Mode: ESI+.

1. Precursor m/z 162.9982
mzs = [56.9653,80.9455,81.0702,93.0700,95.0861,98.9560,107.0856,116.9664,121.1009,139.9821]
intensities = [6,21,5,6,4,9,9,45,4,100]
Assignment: Likely inorganic or metal-containing ion. Confidence 0.80. RT = 282 s

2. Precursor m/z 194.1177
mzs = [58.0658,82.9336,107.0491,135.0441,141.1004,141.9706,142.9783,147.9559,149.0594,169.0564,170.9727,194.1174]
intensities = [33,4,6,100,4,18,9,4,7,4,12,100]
assignment = ["C3H8N+","","C7H7O+","C8H7O2+","","","","","C9H9O2+","","","C11H16NO2+ precursor"]
Assignment: Tentatively (4-carboxyphenyl)methyl-trimethylazanium, C[N+](C)(C)Cc1ccc(C(=O)O)cc1 (C11H16NO2, [M]+). Confidence 0.55. RT = 285 s.
Chance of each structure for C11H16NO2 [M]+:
(4-carboxyphenyl)methyl-trimethylazanium, C[N+](C)(C)Cc1ccc(C(=O)O)cc1 55%
(3-carboxyphenyl)methyl-trimethylazanium, C[N+](C)(C)Cc1cccc(C(=O)O)c1 6%
something else 39%

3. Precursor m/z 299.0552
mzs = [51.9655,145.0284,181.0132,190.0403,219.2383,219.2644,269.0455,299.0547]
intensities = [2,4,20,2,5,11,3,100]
assignment = ["","C9H5O2+","C8H5O5+","","","","C15H9O5+","C16H11O6+ precursor"]
Assignment: Ion formula probably C16H11O6+. Confidence 0.71. RT = 286 s.
Chance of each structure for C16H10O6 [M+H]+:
8,9-dihydroxy-7-phenyl-[1,3]dioxolo[4,5-g]chromen-6-one, O=c1oc2cc3c(c(O)c2c(O)c1-c1ccccc1)OCO3 18%
Irilone, O=c1c(-c2ccc(O)cc2)coc2cc3c(c(O)c12)OCO3 11%
Irisone B, O=c1c(-c2ccccc2O)coc2cc3c(c(O)c12)OCO3 10%
something else 61%

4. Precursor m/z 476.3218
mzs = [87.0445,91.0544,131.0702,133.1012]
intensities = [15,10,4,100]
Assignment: Tentative formulas, best first: C24H46NO8+, score 0.85. If C24H46NO8+: assigned ions: 133.1012 C10H13+, 91.0544 C7H7+, 87.0445 C4H7O2+. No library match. RT = 287 s

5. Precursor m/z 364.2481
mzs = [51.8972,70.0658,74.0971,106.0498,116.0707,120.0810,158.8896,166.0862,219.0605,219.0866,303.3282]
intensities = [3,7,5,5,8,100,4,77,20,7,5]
assignment = ["","C4H8N+","C4H12N+","C3H8NO3+","C5H10NO2+","C8H10N+","","C9H12NO2+","","",""]
Assignment: Likely formula C21H33NO4 ([M+H]+, ion C21H34NO4+). Class: Carboxylic acids and derivatives. Confidence 0.89. RT = 290 s.
Chance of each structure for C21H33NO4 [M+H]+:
2-(12-hydroxydodecanoylamino)-3-phenylpropanoic acid, O=C(CCCCCCCCCCCO)NC(Cc1ccccc1)C(=O)O 12%
3-hydroxylauroyl phenylalanine, CCCCCCCCCC(O)CC(=O)NC(Cc1ccccc1)C(=O)O (in silico) 4%
something else 84%

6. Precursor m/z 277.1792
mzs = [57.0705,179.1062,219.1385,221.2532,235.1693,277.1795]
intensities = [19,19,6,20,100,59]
assignment = ["C4H9+","C11H15O2+","C14H19O2+","","C15H23O2+","C17H25O3+ precursor"]
Assignment: Tentatively (2,6-ditert-butyl-4-formylphenyl) acetate, CC(=O)Oc1c(C(C)(C)C)cc(C=O)cc1C(C)(C)C or a related isomer (C17H24O3, [M+H]+). Confidence 0.51. RT = 292 s.
Chance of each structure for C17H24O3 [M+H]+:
(2,6-ditert-butyl-4-formylphenyl) acetate, CC(=O)Oc1c(C(C)(C)C)cc(C=O)cc1C(C)(C)C 21%
(2,4-ditert-butyl-6-formylphenyl) acetate, CC(=O)Oc1c(C=O)cc(C(C)(C)C)cc1C(C)(C)C 5%
(3,6-ditert-butyl-2-formylphenyl) acetate, CC(=O)Oc1c(C(C)(C)C)ccc(C(C)(C)C)c1C=O 3%
CC(=O)OC=C1C=C(C(C)(C)C)C(=O)C(C(C)(C)C)=C1 3%
something else 68%

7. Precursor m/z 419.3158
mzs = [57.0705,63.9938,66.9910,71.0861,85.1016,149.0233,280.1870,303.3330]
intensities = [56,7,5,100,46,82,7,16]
assignment = ["C4H9+","","","C5H11+","C6H13+","C8H5O3+","",""]
Assignment: Likely formula C26H42O4 ([M+H]+, ion C26H43O4+). Class: Benzene and substituted derivatives. Confidence 0.97. RT = 298 s.
Chance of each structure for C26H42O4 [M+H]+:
Diisononyl phthalate, CC(C)CCCCCCOC(=O)c1ccccc1C(=O)OCCCCCCC(C)C 30%
Bis(3,5,5-trimethylhexyl) phthalate, CC(CCOC(=O)c1ccccc1C(=O)OCCC(C)CC(C)(C)C)CC(C)(C)C 5%
bis(2,4-dimethylheptyl) benzene-1,2-dicarboxylate, CCCC(C)CC(C)COC(=O)c1ccccc1C(=O)OCC(C)CC(C)CCC 3%
something else 62%

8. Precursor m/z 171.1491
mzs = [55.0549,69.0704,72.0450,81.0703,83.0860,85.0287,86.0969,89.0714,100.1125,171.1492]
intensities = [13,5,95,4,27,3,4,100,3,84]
assignment = ["C4H7+","C5H9+","C3H6NO+","C6H9+","C6H11+","","","C3H9N2O+","","C9H19N2O+ precursor"]
Assignment: Likely formula C9H18N2O ([M+H]+, ion C9H19N2O+). Confidence 0.89. RT = 302 s.
Chance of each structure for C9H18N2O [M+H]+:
3-Cyclohexyl-1,1-dimethylurea, CN(C)C(=O)NC1CCCCC1 28%
something else 72%

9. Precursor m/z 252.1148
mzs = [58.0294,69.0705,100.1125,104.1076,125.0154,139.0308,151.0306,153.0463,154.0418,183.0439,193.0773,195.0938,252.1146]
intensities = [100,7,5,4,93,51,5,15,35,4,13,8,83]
assignment = ["C2H4NO+","C5H9+","C6H14N+","","C7H6Cl+","C8H8Cl+","C9H8Cl+","C9H10Cl+","C8H9ClN+","","C12H14Cl+","C12H16Cl+","C14H19ClNO+ precursor"]
Assignment: Likely formula C14H18ClNO ([M+H]+, ion C14H19ClNO+). Class: Benzene and substituted derivatives. Confidence 0.86. RT = 303 s

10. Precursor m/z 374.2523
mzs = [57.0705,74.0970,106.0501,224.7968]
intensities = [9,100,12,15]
assignment = ["C4H9+","C4H12N+","C3H8NO3+",""]
Assignment: Ion formula probably C19H36NO6+. A better scan would help confirm this. Confidence 0.80. RT = 305 s

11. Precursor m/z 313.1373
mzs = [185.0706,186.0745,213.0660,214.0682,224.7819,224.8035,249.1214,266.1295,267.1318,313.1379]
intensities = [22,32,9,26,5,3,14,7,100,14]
assignment = ["C11H9N2O+","C6H13NNaO4+","","C7H13NNaO5+","","","C11H18N2NaO3+","","C11H20N2NaO4+","C12H22N2NaO6+ precursor"]
Assignment: Ion formula probably C12H22N2NaO6+. Confidence 0.72. RT = 305 s

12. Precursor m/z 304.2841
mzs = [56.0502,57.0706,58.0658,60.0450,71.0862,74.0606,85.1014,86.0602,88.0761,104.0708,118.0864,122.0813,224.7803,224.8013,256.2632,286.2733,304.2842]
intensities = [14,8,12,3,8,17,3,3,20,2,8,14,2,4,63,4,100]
assignment = ["C3H6N+","C4H9+","C3H8N+","C2H6NO+","C5H11+","C3H8NO+","C6H13+","C4H8NO+","C4H10NO+","","C5H12NO2+","C4H12NO3+","","","C16H34NO+","","C17H38NO3+ precursor"]
Assignment: Tentatively N,N-bis(2-hydroxyethyl)tridecan-1-amine oxide, CCCCCCCCCCCCC[N+]([O-])(CCO)CCO or a related isomer (C17H37NO3, [M+H]+). Class: Organonitrogen compounds. Confidence 0.56. RT = 309 s.
Chance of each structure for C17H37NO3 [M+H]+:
N,N-bis(2-hydroxyethyl)tridecan-1-amine oxide, CCCCCCCCCCCCC[N+]([O-])(CCO)CCO 56%
something else 44%

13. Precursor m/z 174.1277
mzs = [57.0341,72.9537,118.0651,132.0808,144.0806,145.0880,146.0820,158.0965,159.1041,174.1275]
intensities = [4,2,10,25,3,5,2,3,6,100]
assignment = ["","","C8H8N+","C9H10N+","C10H10N+","C10H11N+•","","C11H12N+","C11H13N+•","C12H16N+ precursor"]
Assignment: [M+H]+ of C12H15N, probably 2,2,4-Trimethyl-1,2-dihydroquinoline, CC1=CC(C)(C)Nc2ccccc21. Confidence 0.76. RT = 310 s.
Chance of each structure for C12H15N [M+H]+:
2,2,4-Trimethyl-1,2-dihydroquinoline, CC1=CC(C)(C)Nc2ccccc21 76%
something else 24%

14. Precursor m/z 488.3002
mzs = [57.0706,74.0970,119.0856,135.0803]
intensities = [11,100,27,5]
assignment = ["C4H9+","C4H12N+","C9H11+","C9H11O+"]
Assignment: Ion formula probably C28H42NO6+. A better scan would help confirm this. Confidence 0.72. RT = 317 s

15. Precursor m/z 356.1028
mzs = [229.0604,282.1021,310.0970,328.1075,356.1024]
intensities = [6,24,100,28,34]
assignment = ["C12H9N2O3+","C19H12N3+","C20H12N3O+","C20H14N3O2+","C21H14N3O3+ precursor"]
Assignment: [M+H]+ of C21H13N3O3, probably Pityriacitrin B, O=C(O)c1cc2c([nH]c3ccccc32)c(C(=O)c2c[nH]c3ccccc23)n1. Class: Harmala alkaloids. Confidence 0.74. RT = 318 s.
Chance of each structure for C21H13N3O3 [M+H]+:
Pityriacitrin B, O=C(O)c1cc2c([nH]c3ccccc32)c(C(=O)c2c[nH]c3ccccc23)n1 74%
something else 26%

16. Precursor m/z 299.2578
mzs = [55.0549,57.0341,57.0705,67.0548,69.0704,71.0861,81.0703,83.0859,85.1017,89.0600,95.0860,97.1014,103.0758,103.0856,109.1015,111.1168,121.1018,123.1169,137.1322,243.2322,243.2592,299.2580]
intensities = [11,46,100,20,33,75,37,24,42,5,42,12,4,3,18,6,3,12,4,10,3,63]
assignment = ["C4H7+","C3H5O+","C4H9+","C5H7+","C5H9+","C5H11+","C6H9+","C6H11+","C6H13+","","C7H11+","C7H13+","C5H11O2+","","C8H13+","C8H15+","","C9H15+","C10H17+","C15H31O2+","","C18H35O3+ precursor"]
Assignment: Tentatively the lipid MG 15:0 (C18H36O4, [M+H-H2O]+). Confidence 0.52. RT = 319 s

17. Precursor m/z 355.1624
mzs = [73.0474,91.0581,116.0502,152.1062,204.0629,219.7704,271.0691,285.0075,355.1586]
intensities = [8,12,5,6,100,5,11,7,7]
assignment = ["","","C8H6N+","C9H14NO+ (*c1cc(C(C)(CC)CC)no1)","C9H11NNaO3+","","C12H12N2NaO4+","",""]
Assignment: [M+Na]+ of C18H24N2O4, probably Isoxaben, CCC(C)(CC)c1cc(NC(=O)c2c(OC)cccc2OC)on1. Class: Benzene and substituted derivatives. Confidence 0.90. RT = 321 s.
Chance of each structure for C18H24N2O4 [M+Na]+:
Isoxaben, CCC(C)(CC)c1cc(NC(=O)c2c(OC)cccc2OC)on1 90%
something else 10%

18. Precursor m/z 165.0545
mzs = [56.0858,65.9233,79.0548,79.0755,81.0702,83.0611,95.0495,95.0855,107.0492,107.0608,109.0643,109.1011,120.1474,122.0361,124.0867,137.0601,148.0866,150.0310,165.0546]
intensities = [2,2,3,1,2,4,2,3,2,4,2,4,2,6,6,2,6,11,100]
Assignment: The ion is C9H9O3+. RT = 321 s

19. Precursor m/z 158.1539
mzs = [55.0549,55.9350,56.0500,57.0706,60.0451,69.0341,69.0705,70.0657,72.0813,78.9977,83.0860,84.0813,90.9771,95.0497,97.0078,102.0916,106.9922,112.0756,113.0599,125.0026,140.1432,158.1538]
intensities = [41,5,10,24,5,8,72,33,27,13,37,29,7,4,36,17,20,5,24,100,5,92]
assignment = ["C4H7+","","C3H6N+","C4H9+","C2H6NO+","C4H5O+","C5H9+","C4H8N+","C4H10N+","","C6H11+","C5H10N+","","","","C5H12NO+","","","","","C9H18N+","C9H20NO+ precursor"]
Assignment: Likely formula C9H19NO ([M+H]+, ion C9H20NO+). Confidence 0.80. RT = 323 s.
Chance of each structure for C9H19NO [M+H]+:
1-Hydroxy-2,2,6,6-tetramethylpiperidine, CC1(C)CCCC(C)(C)N1O 35%
1-nitrosononane, CCCCCCCCCN=O (in silico) 5%
7-methyl-1-nitrosooctane, CC(C)CCCCCCN=O 4%
something else 56%

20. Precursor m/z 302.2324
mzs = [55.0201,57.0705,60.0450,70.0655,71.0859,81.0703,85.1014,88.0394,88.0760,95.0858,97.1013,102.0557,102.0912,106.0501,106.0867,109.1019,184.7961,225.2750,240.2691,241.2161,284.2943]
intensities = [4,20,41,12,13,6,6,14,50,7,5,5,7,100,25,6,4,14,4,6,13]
assignment = ["","C4H9+","C2H6NO+","C4H8N+","C5H11+","C6H9+","C6H13+","C3H6NO2+","C4H10NO+","C7H11+","C7H13+","C4H8NO2+","C5H12NO+","C3H8NO3+","C4H12NO2+","C8H13+","","","","C15H29O2+",""]
Assignment: Tentatively Ser-C13:0, CCCCCCCCCCCCC(=O)NC(CO)C(=O)O or a related isomer (C16H31NO4, [M+H]+). The candidate was generated in silico. Class: Carboxylic acids and derivatives. Confidence 0.75. RT = 323 s.
Chance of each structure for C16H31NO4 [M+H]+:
Ser-C13:0, CCCCCCCCCCCCC(=O)NC(CO)C(=O)O (in silico) 75%
something else 25%

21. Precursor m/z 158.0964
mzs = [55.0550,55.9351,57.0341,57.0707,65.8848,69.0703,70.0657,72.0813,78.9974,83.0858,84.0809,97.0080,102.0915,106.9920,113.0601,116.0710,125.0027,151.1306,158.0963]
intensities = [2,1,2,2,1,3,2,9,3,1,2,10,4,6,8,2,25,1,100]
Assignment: Ion formula probably C11H12N+. May be an in-source fragment. RT = 324 s

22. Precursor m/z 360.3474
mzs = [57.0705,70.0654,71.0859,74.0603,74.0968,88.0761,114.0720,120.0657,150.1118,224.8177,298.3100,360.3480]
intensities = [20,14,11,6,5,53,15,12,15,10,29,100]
assignment = ["C4H9+","C4H8N+","C5H11+","C3H8NO+","C4H12N+","C4H10NO+","","C4H10NO3+","C6H16NO3+","","C19H40NO+","C21H46NO3+ precursor"]
Assignment: Ion formula probably C21H46NO3+. Confidence 0.82. RT = 327 s

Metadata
Source: Bacillus subtilis
Acquired on: Q Exactive HF
Preparation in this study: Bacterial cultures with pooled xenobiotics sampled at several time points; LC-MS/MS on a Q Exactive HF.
Method: Q Exactive HF
Time: time point 6
Title: 20220524 ChemProp2 Xenobiotic Metabolism Experiment 2
Tags: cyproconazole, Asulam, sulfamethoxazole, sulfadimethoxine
